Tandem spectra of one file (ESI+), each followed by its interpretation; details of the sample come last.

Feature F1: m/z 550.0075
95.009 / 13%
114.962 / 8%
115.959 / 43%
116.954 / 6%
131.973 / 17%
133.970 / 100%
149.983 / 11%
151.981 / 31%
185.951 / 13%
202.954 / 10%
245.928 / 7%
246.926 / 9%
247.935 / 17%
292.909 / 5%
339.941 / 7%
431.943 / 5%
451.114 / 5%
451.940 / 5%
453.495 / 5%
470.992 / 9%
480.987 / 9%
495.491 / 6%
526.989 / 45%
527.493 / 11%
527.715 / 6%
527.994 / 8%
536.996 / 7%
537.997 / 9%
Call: Likely inorganic or metal-containing ion. A better scan would help confirm this. Observed at 11.3 min.

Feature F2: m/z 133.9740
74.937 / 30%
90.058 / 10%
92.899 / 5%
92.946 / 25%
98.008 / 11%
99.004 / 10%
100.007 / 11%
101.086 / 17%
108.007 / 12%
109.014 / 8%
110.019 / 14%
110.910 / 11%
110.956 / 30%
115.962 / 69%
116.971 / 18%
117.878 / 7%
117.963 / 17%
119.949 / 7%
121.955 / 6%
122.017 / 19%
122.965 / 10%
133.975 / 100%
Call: Likely inorganic or metal-containing ion. A better scan would help confirm this. Observed at 12.1 min.

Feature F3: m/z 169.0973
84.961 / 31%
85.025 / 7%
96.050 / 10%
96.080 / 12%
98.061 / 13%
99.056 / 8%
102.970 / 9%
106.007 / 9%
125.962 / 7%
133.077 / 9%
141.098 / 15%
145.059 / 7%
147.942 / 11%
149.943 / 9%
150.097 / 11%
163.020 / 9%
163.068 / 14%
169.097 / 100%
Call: Best ion formula, uncertain: C8H13N2O2+. A better scan would help confirm this. Observed at 4.1 min.

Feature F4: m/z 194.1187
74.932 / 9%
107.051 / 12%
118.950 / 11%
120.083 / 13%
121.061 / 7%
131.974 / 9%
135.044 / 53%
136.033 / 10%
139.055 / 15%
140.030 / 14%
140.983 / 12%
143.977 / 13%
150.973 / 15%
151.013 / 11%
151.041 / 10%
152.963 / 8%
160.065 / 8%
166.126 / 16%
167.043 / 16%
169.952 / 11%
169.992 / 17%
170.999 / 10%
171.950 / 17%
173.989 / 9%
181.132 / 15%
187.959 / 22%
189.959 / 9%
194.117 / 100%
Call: Best ion formula, uncertain: C11H16NO2+. A better scan would help confirm this. Some main peaks are unassigned, so the spectrum may be mixed. Observed at 4.7 min.

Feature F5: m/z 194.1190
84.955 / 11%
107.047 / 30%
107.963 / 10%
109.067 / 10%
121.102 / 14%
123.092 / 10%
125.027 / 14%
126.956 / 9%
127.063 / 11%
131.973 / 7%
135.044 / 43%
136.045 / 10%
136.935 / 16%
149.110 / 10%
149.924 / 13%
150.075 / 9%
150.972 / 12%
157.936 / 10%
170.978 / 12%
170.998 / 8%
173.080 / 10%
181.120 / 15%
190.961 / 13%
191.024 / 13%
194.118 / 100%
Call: Best ion formula, uncertain: C11H16NO2+. A better scan would help confirm this. Observed at 3.6 min.

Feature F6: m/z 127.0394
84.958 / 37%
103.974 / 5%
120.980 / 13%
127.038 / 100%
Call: Best ion formula, uncertain: C6H7O3+. A better scan would help confirm this. Observed at 3.6 min.

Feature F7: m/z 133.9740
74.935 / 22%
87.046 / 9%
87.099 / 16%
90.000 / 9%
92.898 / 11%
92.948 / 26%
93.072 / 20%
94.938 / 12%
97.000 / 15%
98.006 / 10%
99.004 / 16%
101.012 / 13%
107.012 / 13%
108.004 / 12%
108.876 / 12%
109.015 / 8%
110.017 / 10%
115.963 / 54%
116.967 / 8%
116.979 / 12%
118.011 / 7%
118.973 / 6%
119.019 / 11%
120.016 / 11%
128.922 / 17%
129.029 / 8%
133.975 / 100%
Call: Neutral losses: H2O to 115.963. Observed at 5.9 min.

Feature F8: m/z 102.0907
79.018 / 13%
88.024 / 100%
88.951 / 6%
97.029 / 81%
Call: Best ion formula, uncertain: C5H12NO+. A better scan would help confirm this. Some main peaks are unassigned, so the spectrum may be mixed. Observed at 10.6 min.

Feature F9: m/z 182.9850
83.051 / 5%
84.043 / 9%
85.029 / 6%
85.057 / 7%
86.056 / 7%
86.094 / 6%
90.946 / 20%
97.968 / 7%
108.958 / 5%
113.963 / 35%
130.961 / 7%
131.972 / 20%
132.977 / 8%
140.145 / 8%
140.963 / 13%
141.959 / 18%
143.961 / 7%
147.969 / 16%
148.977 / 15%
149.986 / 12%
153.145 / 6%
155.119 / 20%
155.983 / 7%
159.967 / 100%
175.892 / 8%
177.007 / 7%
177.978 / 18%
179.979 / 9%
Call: No annotation. Observed at 3.0 min.

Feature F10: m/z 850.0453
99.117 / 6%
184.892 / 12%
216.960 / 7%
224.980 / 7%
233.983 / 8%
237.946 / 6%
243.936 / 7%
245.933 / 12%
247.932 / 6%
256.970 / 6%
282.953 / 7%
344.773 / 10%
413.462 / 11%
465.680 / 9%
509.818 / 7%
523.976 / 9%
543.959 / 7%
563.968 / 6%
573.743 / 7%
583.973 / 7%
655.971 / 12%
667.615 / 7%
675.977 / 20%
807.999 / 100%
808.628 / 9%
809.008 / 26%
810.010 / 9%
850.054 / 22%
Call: Neutral losses: C3H6 to 807.999. Observed at 8.8 min.

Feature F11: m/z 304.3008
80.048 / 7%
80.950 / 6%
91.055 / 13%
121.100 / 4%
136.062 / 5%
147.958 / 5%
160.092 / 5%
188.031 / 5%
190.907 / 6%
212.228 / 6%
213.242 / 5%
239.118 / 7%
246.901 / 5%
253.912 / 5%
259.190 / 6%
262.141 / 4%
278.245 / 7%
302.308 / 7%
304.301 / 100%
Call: Composition C21H38N+; not identified further. A better scan would help confirm this. Observed at 9.5 min.

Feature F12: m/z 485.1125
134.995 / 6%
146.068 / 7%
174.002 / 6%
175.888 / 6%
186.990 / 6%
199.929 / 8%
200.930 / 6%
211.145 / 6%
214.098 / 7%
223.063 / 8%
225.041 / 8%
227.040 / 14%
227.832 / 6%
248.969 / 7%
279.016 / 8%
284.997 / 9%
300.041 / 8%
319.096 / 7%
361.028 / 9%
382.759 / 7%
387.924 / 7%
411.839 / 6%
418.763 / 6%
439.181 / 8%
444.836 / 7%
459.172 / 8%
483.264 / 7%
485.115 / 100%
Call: Best ion formula, uncertain: C23H21F3N2NaO3S+. Another ion of the same compound would help confirm this. Observed at 6.1 min.
Assigned peaks: 134.995 C4HFN2NaO+ | 485.115 C23H21F3N2NaO3S+ (precursor)

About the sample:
Instrument: maXis 4G
Run type: blank
Title: AMG Bloom Attack
Tags: bacteria, cultures, bloom
